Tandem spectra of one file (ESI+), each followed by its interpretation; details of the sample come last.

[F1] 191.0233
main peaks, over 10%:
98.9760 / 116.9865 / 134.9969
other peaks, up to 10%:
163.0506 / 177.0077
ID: Probably not a sample metabolite as such: calcium adduct ion, CaC5H11O5+. Eluted at 8.8 min.

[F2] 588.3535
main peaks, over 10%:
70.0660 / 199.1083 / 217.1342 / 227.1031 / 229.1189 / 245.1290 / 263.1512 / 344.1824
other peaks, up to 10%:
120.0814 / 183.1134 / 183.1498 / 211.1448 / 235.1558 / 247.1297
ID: Ion C29H46N7O6+, likely [M+H]+ of C29H45N7O6; structure open. Eluted at 8.8 min.
Assigned peaks: 70.0660 C4H8N+; 120.0814 C8H10N+; 183.1134 C9H15N2O2+; 183.1498 C10H19N2O+; 199.1083 C9H15N2O3+; 211.1448 C11H19N2O2+; 217.1342 C13H17N2O+; 227.1031 C10H15N2O4+; 229.1189 C10H17N2O4+; 245.1290 C14H17N2O2+; 247.1297 C10H19N2O5+; 263.1512 C13H19N4O2+; 344.1824 C15H26N3O6+

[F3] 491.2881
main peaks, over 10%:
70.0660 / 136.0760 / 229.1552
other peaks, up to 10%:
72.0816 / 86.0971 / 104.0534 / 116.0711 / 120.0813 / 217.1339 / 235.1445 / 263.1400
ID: Ion formula probably C25H39N4O6+. Eluted at 8.8 min.
Assigned peaks: 70.0660 C4H8N+; 72.0816 C4H10N+; 86.0971 C5H12N+; 116.0711 C5H10NO2+; 120.0813 C8H10N+; 136.0760 C8H10NO+; 229.1552 C11H21N2O3+; 235.1445 C13H19N2O2+; 263.1400 C14H19N2O3+

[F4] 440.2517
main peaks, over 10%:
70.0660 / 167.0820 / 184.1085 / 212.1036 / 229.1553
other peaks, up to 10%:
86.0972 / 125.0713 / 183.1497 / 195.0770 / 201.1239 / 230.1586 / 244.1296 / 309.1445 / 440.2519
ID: Ion C20H34N5O6+, likely [M+H]+ of C20H33N5O6; structure open. A better scan would help confirm this. Eluted at 8.8 min.
Assigned peaks: 70.0660 C4H8N+; 86.0972 C5H12N+; 125.0713 C6H9N2O+; 167.0820 C8H11N2O2+; 183.1497 C10H19N2O+; 184.1085 C8H14N3O2+; 195.0770 C9H11N2O3+; 201.1239 C9H17N2O3+; 212.1036 C9H14N3O3+; 229.1553 C11H21N2O3+; 244.1296 C10H18N3O4+; 440.2519 C20H34N5O6+ precursor

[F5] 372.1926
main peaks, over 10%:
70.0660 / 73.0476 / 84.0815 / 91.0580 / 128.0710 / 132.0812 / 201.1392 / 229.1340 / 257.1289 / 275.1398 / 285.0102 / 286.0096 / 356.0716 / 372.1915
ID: Ion C20H26N3O4+, likely [M+H]+ of C20H25N3O4; structure open. Eluted at 8.8 min.
Ranked candidates for C20H25N3O4 [M+H]+: 10% O=C(O)C1CCCN1C(=O)C(Cc1ccccc1)N1CN2CCCC2C1=O (in silico); 90% none of these
Assigned peaks: 70.0660 C4H8N+; 84.0815 C5H10N+; 128.0710 C6H10NO2+; 132.0812 C9H10N+; 201.1392 C13H17N2+; 229.1340 C14H17N2O+; 257.1289 C15H17N2O2+; 275.1398 C15H19N2O3+ loss of C5H7NO; 372.1915 C20H26N3O4+ precursor

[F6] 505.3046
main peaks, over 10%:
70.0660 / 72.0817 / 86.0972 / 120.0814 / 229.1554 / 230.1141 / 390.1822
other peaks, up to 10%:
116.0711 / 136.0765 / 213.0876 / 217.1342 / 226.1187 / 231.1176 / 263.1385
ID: Ion C26H41N4O6+, likely [M+H]+ of C26H40N4O6; structure open. A better scan would help confirm this. Eluted at 8.8 min.
Assigned peaks: 70.0660 C4H8N+; 72.0817 C4H10N+; 86.0972 C5H12N+; 116.0711 C5H10NO2+; 120.0814 C8H10N+; 136.0765 C8H10NO+; 213.0876 C9H13N2O4+; 217.1342 C13H17N2O+; 226.1187 C10H16N3O3+; 229.1554 C11H21N2O3+; 230.1141 C9H16N3O4+

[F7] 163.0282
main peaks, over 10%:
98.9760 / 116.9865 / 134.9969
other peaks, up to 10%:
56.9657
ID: Likely inorganic or metal-containing ion. Eluted at 8.8 min.

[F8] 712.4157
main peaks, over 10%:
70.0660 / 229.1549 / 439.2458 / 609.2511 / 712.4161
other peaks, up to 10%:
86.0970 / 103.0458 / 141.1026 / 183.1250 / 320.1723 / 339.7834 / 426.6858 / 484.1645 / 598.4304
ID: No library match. No confident formula. Fragments with one fitting formula: 141.1026 C7H13N2O+, 86.0970 C5H12N+. Commonly read as 86.0970 (leucine or isoleucine immonium), though other structures fit. Eluted at 8.9 min.

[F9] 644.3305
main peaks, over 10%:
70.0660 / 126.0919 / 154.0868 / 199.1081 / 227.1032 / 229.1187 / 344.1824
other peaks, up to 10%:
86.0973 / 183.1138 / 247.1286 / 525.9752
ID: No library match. No confident formula. Fragments with one fitting formula: 154.0868 C8H12NO2+, 126.0919 C7H12NO+. Eluted at 8.9 min.

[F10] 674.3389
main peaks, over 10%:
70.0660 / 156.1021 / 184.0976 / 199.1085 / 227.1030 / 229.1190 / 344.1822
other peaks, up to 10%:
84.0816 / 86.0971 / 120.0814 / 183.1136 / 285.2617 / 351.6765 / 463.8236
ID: Ion formula probably C33H48N5O10+. Eluted at 8.9 min.
Assigned peaks: 70.0660 C4H8N+; 86.0971 C5H12N+; 120.0814 C8H10N+; 156.1021 C8H14NO2+; 183.1136 C9H15N2O2+; 184.0976 C9H14NO3+; 199.1085 C9H15N2O3+; 227.1030 C10H15N2O4+; 229.1190 C10H17N2O4+; 344.1822 C15H26N3O6+

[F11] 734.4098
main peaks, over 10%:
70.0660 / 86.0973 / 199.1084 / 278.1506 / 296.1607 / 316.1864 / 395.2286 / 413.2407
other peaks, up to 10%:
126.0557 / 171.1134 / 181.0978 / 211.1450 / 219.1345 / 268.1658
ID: Ion formula probably C35H56N7O10+. Eluted at 8.9 min.
Assigned peaks: 70.0660 C4H8N+; 86.0973 C5H12N+; 126.0557 C6H8NO2+; 171.1134 C8H15N2O2+; 181.0978 C9H13N2O2+; 199.1084 C9H15N2O3+; 211.1450 C11H19N2O2+; 219.1345 C9H19N2O4+; 268.1658 C13H22N3O3+; 278.1506 C14H20N3O3+; 316.1864 C12H24N6O4+•; 395.2286 C18H35O9+

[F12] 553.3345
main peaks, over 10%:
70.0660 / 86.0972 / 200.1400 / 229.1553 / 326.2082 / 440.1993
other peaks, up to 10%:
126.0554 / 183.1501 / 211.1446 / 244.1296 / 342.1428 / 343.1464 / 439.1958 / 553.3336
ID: [M+H]+ of C26H44N6O7; a weak lead is CCC(C)C(NC(=O)C(N)CC(N)=O)C(=O)N1CCCC1C(=O)N1CCCC1C(=O)NC(CC(C)C)C(=O)O or something close to it. Eluted at 9.0 min.
Ranked candidates for C26H44N6O7 [M+H]+: 13% CCC(C)C(NC(=O)C(N)CC(N)=O)C(=O)N1CCCC1C(=O)N1CCCC1C(=O)NC(CC(C)C)C(=O)O; 87% none of these
Assigned peaks: 70.0660 C4H8N+; 86.0972 C5H12N+; 126.0554 C6H8NO2+; 183.1501 C10H19N2O+; 200.1400 C9H18N3O2+; 211.1446 C11H19N2O2+; 229.1553 C11H21N2O3+; 244.1296 C10H18N3O4+; 326.2082 C16H28N3O4+; 342.1428 C13H20N5O6+; 439.1958 C18H27N6O7+; 553.3336 C26H45N6O7+ precursor

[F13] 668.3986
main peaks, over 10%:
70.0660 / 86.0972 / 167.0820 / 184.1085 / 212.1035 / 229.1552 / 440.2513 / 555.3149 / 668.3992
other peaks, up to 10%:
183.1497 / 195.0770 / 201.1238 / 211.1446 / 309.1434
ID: [M+H]+ of C31H53N7O9; a weak lead is CCC(C)C(N)C(=O)N1CCCC1C(=O)N1CCCC1C(=O)NC(CC(C)C)C(=O)NC(C(=O)NC(CCC(N)=O)C(=O)O)C(C)O or something close to it. Eluted at 9.0 min.
Assigned peaks: 70.0660 C4H8N+; 86.0972 C5H12N+; 167.0820 C8H11N2O2+; 183.1497 C10H19N2O+; 184.1085 C8H14N3O2+; 195.0770 C9H11N2O3+; 201.1238 C9H17N2O3+; 211.1446 C11H19N2O2+; 212.1035 C9H14N3O3+; 229.1552 C11H21N2O3+; 440.2513 C20H34N5O6+; 555.3149 C25H43N6O8+; 668.3992 C31H54N7O9+ precursor

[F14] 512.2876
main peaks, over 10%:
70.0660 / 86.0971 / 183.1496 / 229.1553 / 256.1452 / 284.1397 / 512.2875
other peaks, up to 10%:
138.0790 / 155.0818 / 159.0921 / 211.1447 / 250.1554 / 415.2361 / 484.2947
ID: Ion formula probably C27H38N5O5+. Eluted at 9.0 min.
Assigned peaks: 70.0660 C4H8N+; 86.0971 C5H12N+; 155.0818 C7H11N2O2+; 159.0921 C10H11N2+; 183.1496 C10H19N2O+; 211.1447 C11H19N2O2+; 229.1553 C11H21N2O3+; 250.1554 C13H20N3O2+; 256.1452 C15H18N3O+; 284.1397 C16H18N3O2+; 415.2361 C22H31N4O4+ loss of C5H7NO; 484.2947 C26H38N5O4+ loss of CO; 512.2875 C27H38N5O5+ precursor

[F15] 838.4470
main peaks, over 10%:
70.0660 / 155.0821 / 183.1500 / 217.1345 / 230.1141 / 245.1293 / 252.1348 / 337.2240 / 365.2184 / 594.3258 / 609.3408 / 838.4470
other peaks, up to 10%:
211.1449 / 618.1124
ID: [M+H]+ of C41H59N9O10; a weak lead is CCC(C)C(NC(=O)C1CCCN1C(=O)CNC(=O)C1CCCN1C(=O)C(Cc1ccccc1)NC(=O)C1CCCN1)C(=O)N1CCCC1C(=O)NC(CC(N)=O)C(=O)O or something close to it. Eluted at 9.0 min.
Ranked candidates for C41H59N9O10 [M+H]+: 42% CCC(C)C(NC(=O)C1CCCN1C(=O)CNC(=O)C1CCCN1C(=O)C(Cc1ccccc1)NC(=O)C1CCCN1)C(=O)N1CCCC1C(=O)NC(CC(N)=O)C(=O)O; 3% CC(C)CC(NC(=O)C1CCCN1C(=O)CNC(=O)C1CCCN1C(=O)C(Cc1ccccc1)NC(=O)C1CCCN1)C(=O)N1CCCC1C(=O)NC(CC(N)=O)C(=O)O (in silico); 55% none of these
Assigned peaks: 70.0660 C4H8N+; 155.0821 C7H11N2O2+; 183.1500 C10H19N2O+; 211.1449 C11H19N2O2+; 217.1345 C13H17N2O+; 230.1141 C9H16N3O4+; 245.1293 C14H17N2O2+; 252.1348 C12H18N3O3+; 365.2184 C17H33O8+; 594.3258 C27H44N7O8+; 838.4470 C41H60N9O10+ precursor

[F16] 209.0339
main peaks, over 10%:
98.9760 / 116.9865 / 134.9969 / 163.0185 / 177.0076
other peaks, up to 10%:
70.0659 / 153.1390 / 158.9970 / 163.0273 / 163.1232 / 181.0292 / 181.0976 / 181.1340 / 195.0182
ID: Probably not a sample metabolite as such: calcium adduct ion, CaC5H13O6+. Eluted at 9.0 min.

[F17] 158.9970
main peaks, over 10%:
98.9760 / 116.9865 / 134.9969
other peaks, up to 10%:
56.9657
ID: Likely inorganic or metal-containing ion. Eluted at 9.0 min.

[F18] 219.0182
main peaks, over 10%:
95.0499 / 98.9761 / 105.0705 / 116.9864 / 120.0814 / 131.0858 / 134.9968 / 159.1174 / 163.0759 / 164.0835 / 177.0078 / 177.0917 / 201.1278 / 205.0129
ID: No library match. No confident formula. Precursor loses C2H2O to 177.0078. Eluted at 9.0 min.

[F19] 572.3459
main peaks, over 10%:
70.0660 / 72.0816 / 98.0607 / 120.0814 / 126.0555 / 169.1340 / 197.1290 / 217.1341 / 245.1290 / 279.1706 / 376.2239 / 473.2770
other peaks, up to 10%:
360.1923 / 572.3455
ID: [M+H]+ of C30H45N5O6; a weak lead is CC(C)CC(NC(=O)C(Cc1ccccc1)NC(=O)C1CCCN1C(=O)C1CCCN1C(=O)C(N)C(C)C)C(=O)O or something close to it. Likely class: Polypeptides. Eluted at 9.1 min.
Ranked candidates for C30H45N5O6 [M+H]+: 52% CC(C)CC(NC(=O)C(Cc1ccccc1)NC(=O)C1CCCN1C(=O)C1CCCN1C(=O)C(N)C(C)C)C(=O)O; 48% none of these
Assigned peaks: 70.0660 C4H8N+; 72.0816 C4H10N+; 98.0607 C5H8NO+; 120.0814 C8H10N+; 126.0555 C6H8NO2+; 169.1340 C9H17N2O+; 197.1290 C10H17N2O2+; 217.1341 C13H17N2O+; 245.1290 C14H17N2O2+; 279.1706 C15H23N2O3+; 360.1923 C19H26N3O4+; 376.2239 C20H30N3O4+; 473.2770 C25H37N4O5+ loss of C5H9NO; 572.3455 C30H46N5O6+ precursor

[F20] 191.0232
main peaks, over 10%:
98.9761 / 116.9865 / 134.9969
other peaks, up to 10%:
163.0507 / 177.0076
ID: Probably not a sample metabolite as such: calcium adduct ion, CaC5H11O5+. Eluted at 9.1 min.

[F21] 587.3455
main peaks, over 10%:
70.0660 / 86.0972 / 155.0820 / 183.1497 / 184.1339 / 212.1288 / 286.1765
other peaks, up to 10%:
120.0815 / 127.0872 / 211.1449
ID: Ion formula probably C31H47N4O7+. A better scan would help confirm this. Eluted at 9.1 min.
Assigned peaks: 70.0660 C4H8N+; 86.0972 C5H12N+; 127.0872 C6H11N2O+; 155.0820 C7H11N2O2+; 183.1497 C10H19N2O+; 184.1339 C10H18NO2+; 211.1449 C11H19N2O2+; 212.1288 C11H18NO3+; 286.1765 C13H24N3O4+

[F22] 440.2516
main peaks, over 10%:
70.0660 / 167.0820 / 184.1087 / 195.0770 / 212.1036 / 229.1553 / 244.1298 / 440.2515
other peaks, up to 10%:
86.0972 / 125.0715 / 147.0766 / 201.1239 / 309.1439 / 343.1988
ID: Ion C20H34N5O6+, likely [M+H]+ of C20H33N5O6; structure open. A better scan would help confirm this. Eluted at 9.2 min.
Assigned peaks: 70.0660 C4H8N+; 86.0972 C5H12N+; 125.0715 C6H9N2O+; 147.0766 C5H11N2O3+; 167.0820 C8H11N2O2+; 184.1087 C8H14N3O2+; 195.0770 C9H11N2O3+; 201.1239 C9H17N2O3+; 212.1036 C9H14N3O3+; 229.1553 C11H21N2O3+; 244.1298 C10H18N3O4+; 343.1988 C15H27N4O5+ loss of C5H7NO; 440.2515 C20H34N5O6+ precursor

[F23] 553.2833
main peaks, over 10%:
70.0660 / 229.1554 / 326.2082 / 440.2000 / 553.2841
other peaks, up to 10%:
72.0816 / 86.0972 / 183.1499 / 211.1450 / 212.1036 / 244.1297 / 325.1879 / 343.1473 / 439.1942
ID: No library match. No confident formula. Fragments with one fitting formula: 86.0972 C5H12N+. Eluted at 9.2 min.

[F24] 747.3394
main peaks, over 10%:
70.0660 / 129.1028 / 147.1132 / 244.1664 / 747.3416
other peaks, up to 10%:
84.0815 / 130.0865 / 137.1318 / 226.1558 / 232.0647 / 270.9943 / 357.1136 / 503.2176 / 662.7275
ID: Ion formula probably C35H51N6O10S+. Eluted at 9.2 min.
Assigned peaks: 70.0660 C4H8N+; 84.0815 C5H10N+; 129.1028 C6H13N2O+; 130.0865 C6H12NO2+; 147.1132 C6H15N2O2+; 226.1558 C11H20N3O2+; 232.0647 C9H14NO4S+; 244.1664 C11H22N3O3+; 747.3416 C35H51N6O10S+ precursor

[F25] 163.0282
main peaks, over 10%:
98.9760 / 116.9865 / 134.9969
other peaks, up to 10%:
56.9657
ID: Likely inorganic or metal-containing ion. Eluted at 9.2 min.

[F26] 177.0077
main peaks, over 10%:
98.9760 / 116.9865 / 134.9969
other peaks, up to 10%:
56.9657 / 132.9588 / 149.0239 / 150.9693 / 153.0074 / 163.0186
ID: Probably not a sample metabolite as such: calcium adduct ion, CaC4H9O5+. Eluted at 9.3 min.

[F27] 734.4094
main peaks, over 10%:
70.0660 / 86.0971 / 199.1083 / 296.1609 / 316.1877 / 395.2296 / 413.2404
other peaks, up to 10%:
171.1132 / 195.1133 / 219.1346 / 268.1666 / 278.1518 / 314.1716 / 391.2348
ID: Ion formula probably C35H56N7O10+. Eluted at 9.3 min.
Assigned peaks: 70.0660 C4H8N+; 86.0971 C5H12N+; 171.1132 C8H15N2O2+; 195.1133 C10H15N2O2+; 199.1083 C9H15N2O3+; 219.1346 C9H19N2O4+; 268.1666 C13H22N3O3+; 278.1518 C14H20N3O3+; 296.1609 C14H22N3O4+; 314.1716 C14H24N3O5+; 316.1877 C14H26N3O5+

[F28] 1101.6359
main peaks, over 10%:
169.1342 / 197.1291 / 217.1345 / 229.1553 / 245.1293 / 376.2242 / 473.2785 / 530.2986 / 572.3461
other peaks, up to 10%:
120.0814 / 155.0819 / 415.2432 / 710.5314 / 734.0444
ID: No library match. No confident formula. Fragments with one fitting formula: 169.1342 C9H17N2O+, 155.0819 C7H11N2O2+, 120.0814 C8H10N+. Eluted at 9.3 min.

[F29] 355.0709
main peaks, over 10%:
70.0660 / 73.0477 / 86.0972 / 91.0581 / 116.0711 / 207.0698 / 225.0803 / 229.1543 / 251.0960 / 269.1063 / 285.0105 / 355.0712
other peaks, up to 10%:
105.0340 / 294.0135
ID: Likely siloxane background ion. A better scan would help confirm this. Eluted at 9.3 min.

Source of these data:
Species: Bacillus amyloliquefaciens
Instrument: Q Exactive
Preparation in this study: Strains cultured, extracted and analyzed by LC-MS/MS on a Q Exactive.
Sample metadata: strain: GZYCT-4
Study: Tiny Earth JGI strains Batch 1
Tags: Tiny Earth, JGI, Antibiotic Discovery
